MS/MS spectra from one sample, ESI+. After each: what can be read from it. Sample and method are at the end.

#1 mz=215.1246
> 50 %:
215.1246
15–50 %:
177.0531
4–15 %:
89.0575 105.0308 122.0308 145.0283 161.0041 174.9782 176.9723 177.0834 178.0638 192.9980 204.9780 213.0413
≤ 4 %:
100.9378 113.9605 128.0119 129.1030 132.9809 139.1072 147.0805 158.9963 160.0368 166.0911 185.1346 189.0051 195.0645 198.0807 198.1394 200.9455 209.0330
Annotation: Ion formula C9H20NaO4+; adduct and structure open. This ion alone may not settle the call. Observed at 100 s.

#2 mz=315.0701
> 50 %:
105.0317 [C7H5O+]
4–15 %:
101.0211 106.0370 123.0422 [C7H7O2+ (loss of C6H8O7)] 147.0272 [C5H7O5+ (loss of C8H8O4)]
≤ 4 %:
103.0425 106.8546 111.0071 133.0477 144.8871 148.0303 149.0584 161.0631 165.0346 166.0578 194.0352 250.9829 273.0811 279.0434 297.0594 297.0949 298.0530
Annotation: [M+H]+ of C13H14O9; best candidate, uncertain: 2-benzoyloxy-3,4,5-trihydroxyhexanedioic acid, O=C(OC(C(=O)O)C(O)C(O)C(O)C(=O)O)c1ccccc1. Observed at 95 s.
Candidates for C13H14O9 [M+H]+, with the chance of each: 2-benzoyloxy-3,4,5-trihydroxyhexanedioic acid, O=C(OC(C(=O)O)C(O)C(O)C(O)C(=O)O)c1ccccc1, p=0.64 | something else, p=0.36

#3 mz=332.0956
> 50 %:
105.0326 [C7H5O+]
15–50 %:
123.0427 [C7H7O2+] 193.0335 [C6H9O7+ (loss of C7H9NO2)] 297.0597 [C13H13O8+ (loss of H2O + NH3)]
4–15 %:
102.0243 106.0392 111.0062 [C5H3O3+] 130.0653 149.0603 [C9H9O2+ (loss of C4H9NO7)] 150.9911 174.0950 191.1781 192.1789 197.0026 197.0225 215.0317 [C12H7O4+ (loss of CH11NO5)] 232.9393 246.0779 248.9987 252.0606 261.0064 279.0356 285.0182 297.0292 298.0555 [C12H12NO8+ (loss of CH6O)] 314.0818
≤ 4 %:
169.1240 188.9641 207.2412 280.0508
Annotation: C13H18NO9+; most likely C13H14O9 as [M+NH4]+. No structure assigned. This scan alone may not settle the call. Observed at 94 s.
Candidates for C13H14O9 [M+NH4]+, with the chance of each: 2-benzoyloxy-3,4,5-trihydroxyhexanedioic acid, O=C(OC(C(=O)O)C(O)C(O)C(O)C(=O)O)c1ccccc1, p=0.45 | O=C(OC(C(O)C(=O)O)C(O)C(O)C(=O)O)c1ccccc1 (in silico), p=0.04 | something else, p=0.51

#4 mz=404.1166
> 50 %:
177.0532 [C10H9O3+]
15–50 %:
145.0267 [C9H5O2+] 145.0472
4–15 %:
87.0066 [C3H3O3+] 97.0274 [C5H5O2+] 117.0324 [C8H5O+] 127.0395 [C6H7O3+] 146.0317 159.0316 259.1041
≤ 4 %:
85.0247 99.0447 109.0274 118.0306 146.0483 156.0641 159.1103 167.1099 168.1161 174.0934 177.1182 177.2152 180.1106 193.1364 196.0224 213.0482 231.0483 237.0667 249.0676 259.0674 260.1012 284.0152 303.0943 344.0726 357.1499 387.1204
Annotation: Tentative composition C16H22NO11+. This ion alone may not settle the call. Observed at 93 s.

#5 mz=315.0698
> 50 %:
105.0317 [C7H5O+]
15–50 %:
106.0362
4–15 %:
77.0376 [C6H5+] 80.0561 91.0500 93.0592 95.0503 [C6H7O+] 102.0247 102.0957 111.0761 119.0333 [C4H7O4+ (loss of C9H8O5)] 123.0395 124.0426 134.0331 147.0335 149.0567 177.0550 [C10H9O3+ (loss of C3H6O6)] 255.0764 259.0408 269.0885 279.0299 280.0522 297.0580 [C13H13O8+ (loss of H2O)] 298.0649 298.8781 299.1888 313.0850
≤ 4 %:
244.0384 299.3325
Annotation: [M+H]+ of C13H14O9; best candidate, uncertain: 2-benzoyloxy-3,4,5-trihydroxyhexanedioic acid, O=C(OC(C(=O)O)C(O)C(O)C(O)C(=O)O)c1ccccc1. This scan alone may not settle the call. Observed at 93 s.
Candidates for C13H14O9 [M+H]+, with the chance of each: 2-benzoyloxy-3,4,5-trihydroxyhexanedioic acid, O=C(OC(C(=O)O)C(O)C(O)C(O)C(=O)O)c1ccccc1, p=0.59 | something else, p=0.41

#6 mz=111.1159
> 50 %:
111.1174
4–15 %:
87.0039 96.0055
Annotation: Tentative composition C8H15+. Observed at 108 s.

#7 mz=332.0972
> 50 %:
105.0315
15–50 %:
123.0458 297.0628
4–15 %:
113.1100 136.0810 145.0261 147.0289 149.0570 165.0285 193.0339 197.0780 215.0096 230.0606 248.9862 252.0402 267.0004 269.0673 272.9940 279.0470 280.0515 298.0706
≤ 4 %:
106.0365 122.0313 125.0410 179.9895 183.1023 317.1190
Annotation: Ion formula C13H18NO9+; adduct and structure open. This scan alone may not settle the call. Much of the strong signal is not assigned to this ion. Observed at 97 s.

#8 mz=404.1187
> 50 %:
177.0541 [C10H9O3+ feruloyl acylium]
15–50 %:
145.0267 [C9H5O2+]
4–15 %:
117.0300 178.0555 259.1077
≤ 4 %:
86.0897 89.0392 129.0652 134.0340 142.0486 143.0330 146.0253 147.0348 149.0593 150.0566 155.0640 156.0780 157.0688 181.0453 203.0715 210.0941 217.0760 217.9943 220.9959 230.9827 260.0988 272.9986 277.1183 291.0019 302.0409 333.1481 335.0569 340.0268 342.2276
Annotation: Likely O-Feruloylgalactaric acid, COc1cc(C=CC(=O)OC(C(=O)O)C(O)C(O)C(O)C(=O)O)ccc1O (C16H18O11, [M+NH4]+). Observed at 99 s.
Candidates for C16H18O11 [M+NH4]+, with the chance of each: O-Feruloylgalactaric acid, COc1cc(C=CC(=O)OC(C(=O)O)C(O)C(O)C(O)C(=O)O)ccc1O, p=0.80 | something else, p=0.20

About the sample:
Sample origin: Citrus sinensis
Mass spectrometer: maXis 4G
This injection: material: leaf; extract: ethanol (100%)
Study: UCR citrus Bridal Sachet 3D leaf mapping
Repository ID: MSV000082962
